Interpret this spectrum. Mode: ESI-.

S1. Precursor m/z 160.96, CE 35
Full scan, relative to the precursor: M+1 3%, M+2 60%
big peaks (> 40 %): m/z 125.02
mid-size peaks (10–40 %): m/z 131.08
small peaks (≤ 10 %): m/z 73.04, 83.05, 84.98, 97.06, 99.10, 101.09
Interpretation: Composition C6H3Cl2O-; not identified further. A better scan would help confirm this. It comes off at 2524 s.

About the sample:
Listed for the study as a whole: Jatropha curcas, blank sample
Acquired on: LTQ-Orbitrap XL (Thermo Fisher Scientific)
Sample metadata: isolate: KDRI2022_SE15_JC0002; tissue: fruit; organism: Jatropha curcas; dev stage: stage 2
Title: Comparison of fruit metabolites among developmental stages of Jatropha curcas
